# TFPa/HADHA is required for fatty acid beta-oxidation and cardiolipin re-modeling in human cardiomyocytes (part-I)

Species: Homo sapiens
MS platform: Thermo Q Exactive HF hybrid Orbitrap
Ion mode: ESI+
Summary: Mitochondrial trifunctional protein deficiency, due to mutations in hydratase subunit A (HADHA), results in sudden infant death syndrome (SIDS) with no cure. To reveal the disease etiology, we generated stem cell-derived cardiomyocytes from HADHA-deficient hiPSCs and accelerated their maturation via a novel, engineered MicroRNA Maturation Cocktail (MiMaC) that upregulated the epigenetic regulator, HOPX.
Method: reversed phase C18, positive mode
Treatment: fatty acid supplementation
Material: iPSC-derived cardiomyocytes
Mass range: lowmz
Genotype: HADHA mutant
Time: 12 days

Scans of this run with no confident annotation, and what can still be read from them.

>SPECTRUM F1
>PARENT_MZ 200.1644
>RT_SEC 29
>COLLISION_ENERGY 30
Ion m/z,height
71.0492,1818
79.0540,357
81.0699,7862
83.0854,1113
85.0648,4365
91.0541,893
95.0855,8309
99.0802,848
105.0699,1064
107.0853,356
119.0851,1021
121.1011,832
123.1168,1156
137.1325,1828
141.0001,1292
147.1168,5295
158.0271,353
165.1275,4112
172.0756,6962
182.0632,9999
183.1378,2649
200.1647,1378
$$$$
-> Ion formula C11H22NO2+; adduct and structure open. (p = 0.96).
Peaks:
  m/z 71.0492 C4H7O+
  m/z 81.0699 C6H9+
  m/z 83.0854 C6H11+
  m/z 85.0648 C5H9O+
  m/z 91.0541 C7H7+
  m/z 95.0855 C7H11+
  m/z 99.0802 C6H11O+
  m/z 105.0699 C8H9+ (C3H13NO2 lost)
  m/z 119.0851 C9H11+ (C2H11NO2 lost)
  m/z 121.1011 C9H13+ (C2H9NO2 lost)
  m/z 123.1168 C9H15+ (C2H7NO2 lost)
  m/z 137.1325 C10H17+ (CH5NO2 lost)
  m/z 147.1168 C11H15+ (2 H2O + NH3 lost)
  m/z 165.1275 C11H17O+ (H2O + NH3 lost)
  m/z 183.1378 C11H19O2+ (NH3 lost)
  m/z 200.1647 C11H22NO2+ precursor

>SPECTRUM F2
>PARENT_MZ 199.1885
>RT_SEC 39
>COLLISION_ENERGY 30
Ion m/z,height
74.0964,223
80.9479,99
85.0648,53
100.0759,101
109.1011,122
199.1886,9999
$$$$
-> By mass alone: 74.0964 C4H12N+.

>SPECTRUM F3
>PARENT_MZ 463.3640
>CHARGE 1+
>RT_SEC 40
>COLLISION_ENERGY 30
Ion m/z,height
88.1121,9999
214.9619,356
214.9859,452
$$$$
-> Tentative formulas, best first: C26H47N4O3+ (56% of fragment height). By mass alone: 88.1121 C5H14N+.

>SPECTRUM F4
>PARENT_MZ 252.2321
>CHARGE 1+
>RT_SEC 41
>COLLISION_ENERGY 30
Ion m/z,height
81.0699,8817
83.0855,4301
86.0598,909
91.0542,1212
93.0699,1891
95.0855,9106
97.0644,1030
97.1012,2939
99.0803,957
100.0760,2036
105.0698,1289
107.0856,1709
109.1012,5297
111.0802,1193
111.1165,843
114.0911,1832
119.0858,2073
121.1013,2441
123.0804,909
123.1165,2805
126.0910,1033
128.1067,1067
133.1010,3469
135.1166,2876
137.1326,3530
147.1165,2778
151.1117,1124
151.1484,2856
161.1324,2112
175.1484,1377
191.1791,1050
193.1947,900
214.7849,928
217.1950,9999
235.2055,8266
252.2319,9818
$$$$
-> Ion C16H30NO+, likely [M+H]+ of C16H29NO; structure open. (p = 0.81).
Peaks:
  m/z 81.0699 C6H9+
  m/z 83.0855 C6H11+
  m/z 86.0598 C4H8NO+
  m/z 91.0542 C7H7+
  m/z 93.0699 C7H9+
  m/z 95.0855 C7H11+
  m/z 97.0644 C6H9O+
  m/z 97.1012 C7H13+
  m/z 99.0803 C6H11O+
  m/z 100.0760 C5H10NO+
  m/z 105.0698 C8H9+
  m/z 107.0856 C8H11+
  m/z 109.1012 C8H13+
  m/z 111.0802 C7H11O+
  m/z 111.1165 C8H15+
  m/z 114.0911 C6H12NO+
  m/z 119.0858 C9H11+
  m/z 121.1013 C9H13+
  m/z 123.0804 C8H11O+
  m/z 123.1165 C9H15+
  m/z 126.0910 C7H12NO+
  m/z 128.1067 C7H14NO+
  m/z 133.1010 C10H13+
  m/z 135.1166 C10H15+
  m/z 137.1326 C10H17+
  m/z 151.1117 C10H15O+
  m/z 151.1484 C11H19+
  m/z 175.1484 C13H19+ (C3H11NO lost)
  m/z 191.1791 C14H23+ (C2H7NO lost)
  m/z 193.1947 C14H25+ (C2H5NO lost)
  m/z 217.1950 C16H25+ (H2O + NH3 lost)
  m/z 235.2055 C16H27O+ (NH3 lost)
  m/z 252.2319 C16H30NO+ precursor

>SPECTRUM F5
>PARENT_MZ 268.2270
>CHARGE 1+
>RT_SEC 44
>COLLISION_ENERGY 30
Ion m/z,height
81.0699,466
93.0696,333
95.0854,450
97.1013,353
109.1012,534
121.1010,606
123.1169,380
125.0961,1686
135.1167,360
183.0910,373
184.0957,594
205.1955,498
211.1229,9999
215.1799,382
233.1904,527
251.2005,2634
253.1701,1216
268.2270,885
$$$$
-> Best ion formula, uncertain: C16H30NO2+.

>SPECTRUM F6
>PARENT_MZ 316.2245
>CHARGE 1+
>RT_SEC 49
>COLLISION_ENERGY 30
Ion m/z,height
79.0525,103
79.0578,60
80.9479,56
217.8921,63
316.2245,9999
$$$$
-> Ion formula C18H31NNaO2+; adduct and structure open. This ion alone may not settle the call.

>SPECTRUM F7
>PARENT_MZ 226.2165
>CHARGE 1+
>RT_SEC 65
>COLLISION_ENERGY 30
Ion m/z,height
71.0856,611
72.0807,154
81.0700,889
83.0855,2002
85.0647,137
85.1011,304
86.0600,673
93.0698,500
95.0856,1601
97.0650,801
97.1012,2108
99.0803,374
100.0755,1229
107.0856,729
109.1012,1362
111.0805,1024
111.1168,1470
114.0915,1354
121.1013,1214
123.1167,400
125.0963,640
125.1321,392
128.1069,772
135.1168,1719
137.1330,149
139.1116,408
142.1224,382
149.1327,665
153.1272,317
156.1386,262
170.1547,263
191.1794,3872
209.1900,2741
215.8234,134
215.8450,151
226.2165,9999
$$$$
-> A weak lead: FA 14:1 amide, C14H27NO, [M+H]+. (p = 0.54).
Peaks:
  m/z 71.0856 C5H11+
  m/z 81.0700 C6H9+
  m/z 83.0855 C6H11+
  m/z 85.1011 C6H13+
  m/z 86.0600 C4H8NO+
  m/z 93.0698 C7H9+
  m/z 95.0856 C7H11+
  m/z 97.0650 C6H9O+
  m/z 97.1012 C7H13+
  m/z 99.0803 C6H11O+
  m/z 100.0755 C5H10NO+
  m/z 107.0856 C8H11+
  m/z 109.1012 C8H13+
  m/z 111.0805 C7H11O+
  m/z 111.1168 C8H15+
  m/z 114.0915 C6H12NO+
  m/z 121.1013 C9H13+
  m/z 123.1167 C9H15+
  m/z 125.0963 C8H13O+
  m/z 125.1321 C9H17+
  m/z 128.1069 C7H14NO+ (C7H14 lost)
  m/z 139.1116 C9H15O+ (C5H13N lost)
  m/z 142.1224 C8H16NO+ (C6H12 lost)
  m/z 149.1327 C11H17+ (C3H11NO lost)
  m/z 153.1272 C10H17O+ (C4H11N lost)
  m/z 156.1386 C9H18NO+ (C5H10 lost)
  m/z 170.1547 C10H20NO+ (C4H8 lost)
  m/z 191.1794 C14H23+ (H2O + NH3 lost)
  m/z 209.1900 C14H25O+ (NH3 lost)
  m/z 226.2165 C14H28NO+ precursor

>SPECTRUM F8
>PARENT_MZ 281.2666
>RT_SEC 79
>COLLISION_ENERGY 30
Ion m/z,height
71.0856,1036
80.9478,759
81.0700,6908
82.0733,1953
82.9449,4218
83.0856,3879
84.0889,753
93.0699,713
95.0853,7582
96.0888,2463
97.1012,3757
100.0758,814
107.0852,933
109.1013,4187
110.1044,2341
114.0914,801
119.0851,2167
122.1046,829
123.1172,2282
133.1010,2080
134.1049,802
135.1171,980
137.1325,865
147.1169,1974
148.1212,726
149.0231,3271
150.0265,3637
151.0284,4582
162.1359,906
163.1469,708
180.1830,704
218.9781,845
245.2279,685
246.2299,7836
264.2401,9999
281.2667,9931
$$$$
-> Ion formula C18H34NO+; adduct and structure open. What was isolated is the M+1 isotope of that ion.

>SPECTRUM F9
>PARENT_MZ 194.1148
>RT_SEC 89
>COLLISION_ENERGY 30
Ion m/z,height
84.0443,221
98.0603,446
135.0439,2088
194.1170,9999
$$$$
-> Best ion formula, uncertain: C9H17NNaO2+. This ion alone may not settle the call. The spectrum may be mixed.

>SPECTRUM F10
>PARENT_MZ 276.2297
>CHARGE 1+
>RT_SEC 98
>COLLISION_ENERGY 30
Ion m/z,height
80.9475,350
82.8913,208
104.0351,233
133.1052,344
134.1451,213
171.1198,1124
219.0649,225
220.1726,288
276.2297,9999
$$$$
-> Ion formula C16H31NNaO+; adduct and structure open. This ion alone may not settle the call.

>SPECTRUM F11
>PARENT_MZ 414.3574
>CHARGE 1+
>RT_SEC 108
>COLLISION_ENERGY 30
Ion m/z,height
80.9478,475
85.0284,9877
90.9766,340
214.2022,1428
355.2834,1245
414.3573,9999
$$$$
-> Ion formula C24H48NO4+; adduct and structure open. This scan alone may not settle the call. (p = 0.98).
Peaks:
  m/z 85.0284 C4H5O2+
  m/z 355.2834 C21H39O4+ (C3H9N lost)
  m/z 414.3573 C24H48NO4+ precursor

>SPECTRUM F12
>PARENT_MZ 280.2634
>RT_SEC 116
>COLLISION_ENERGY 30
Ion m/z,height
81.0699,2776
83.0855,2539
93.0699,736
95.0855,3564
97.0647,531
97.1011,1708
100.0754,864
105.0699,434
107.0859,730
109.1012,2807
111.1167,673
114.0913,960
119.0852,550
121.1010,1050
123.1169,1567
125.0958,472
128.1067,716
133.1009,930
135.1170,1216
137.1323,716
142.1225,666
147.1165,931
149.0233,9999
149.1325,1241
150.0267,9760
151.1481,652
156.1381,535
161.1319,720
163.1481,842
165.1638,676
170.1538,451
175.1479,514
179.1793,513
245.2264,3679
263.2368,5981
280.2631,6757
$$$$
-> Ion formula C18H34NO+; adduct and structure open. Likely class: Fatty Acyls. (p = 0.97).
Peaks:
  m/z 81.0699 C6H9+
  m/z 83.0855 C6H11+
  m/z 93.0699 C7H9+
  m/z 95.0855 C7H11+
  m/z 97.0647 C6H9O+
  m/z 97.1011 C7H13+
  m/z 100.0754 C5H10NO+
  m/z 105.0699 C8H9+
  m/z 107.0859 C8H11+
  m/z 109.1012 C8H13+
  m/z 111.1167 C8H15+
  m/z 114.0913 C6H12NO+
  m/z 119.0852 C9H11+
  m/z 121.1010 C9H13+
  m/z 123.1169 C9H15+
  m/z 125.0958 C8H13O+
  m/z 128.1067 C7H14NO+
  m/z 133.1009 C10H13+
  m/z 135.1170 C10H15+
  m/z 137.1323 C10H17+
  m/z 142.1225 C8H16NO+
  m/z 147.1165 C11H15+
  m/z 149.1325 C11H17+
  m/z 151.1481 C11H19+
  m/z 156.1381 C9H18NO+
  m/z 163.1481 C12H19+
  m/z 165.1638 C12H21+
  m/z 170.1538 C10H20NO+
  m/z 179.1793 C13H23+
  m/z 245.2264 C18H29+ (H2O + NH3 lost)
  m/z 263.2368 C18H31O+ (NH3 lost)
  m/z 280.2631 C18H34NO+ precursor

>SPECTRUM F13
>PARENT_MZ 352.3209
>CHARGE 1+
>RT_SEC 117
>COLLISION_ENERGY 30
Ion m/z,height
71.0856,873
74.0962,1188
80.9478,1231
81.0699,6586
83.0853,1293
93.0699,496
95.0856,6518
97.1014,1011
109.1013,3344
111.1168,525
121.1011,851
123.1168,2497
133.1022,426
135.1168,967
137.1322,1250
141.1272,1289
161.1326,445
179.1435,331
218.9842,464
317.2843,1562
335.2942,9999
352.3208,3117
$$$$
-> A weak lead: FA 22:3, C22H38O2, [M+NH4]+. (p = 0.54).
Peaks:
  m/z 71.0856 C5H11+
  m/z 81.0699 C6H9+
  m/z 83.0853 C6H11+
  m/z 93.0699 C7H9+
  m/z 95.0856 C7H11+
  m/z 97.1014 C7H13+
  m/z 109.1013 C8H13+
  m/z 111.1168 C8H15+
  m/z 121.1011 C9H13+
  m/z 123.1168 C9H15+
  m/z 135.1168 C10H15+
  m/z 137.1322 C10H17+
  m/z 141.1272 C9H17O+
  m/z 161.1326 C12H17+
  m/z 317.2843 C22H37O+ (H2O + NH3 lost)
  m/z 335.2942 C22H39O2+ (NH3 lost)
  m/z 352.3208 C22H42NO2+ precursor

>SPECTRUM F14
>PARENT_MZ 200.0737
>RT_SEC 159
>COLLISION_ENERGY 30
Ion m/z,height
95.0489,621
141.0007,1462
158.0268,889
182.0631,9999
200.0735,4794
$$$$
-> Best ion formula, uncertain: C9H14NO2S+. (p = 0.60).
Peaks:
  m/z 95.0489 C6H7O+
  m/z 141.0007 C6H5O2S+ (C3H9N lost)
  m/z 158.0268 C6H8NO2S+ (C3H6 lost)
  m/z 182.0631 C9H12NOS+ (H2O lost)
  m/z 200.0735 C9H14NO2S+ precursor

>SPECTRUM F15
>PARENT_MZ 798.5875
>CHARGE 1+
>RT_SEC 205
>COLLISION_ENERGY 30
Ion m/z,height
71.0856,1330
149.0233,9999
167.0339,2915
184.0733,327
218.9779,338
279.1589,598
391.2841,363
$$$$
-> Best ion formula, uncertain: C48H80NO8+. This ion alone may not settle the call. (p = 0.64).
Peaks:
  m/z 71.0856 C5H11+
  m/z 149.0233 C8H5O3+
  m/z 167.0339 C8H7O4+
  m/z 279.1589 C16H23O4+
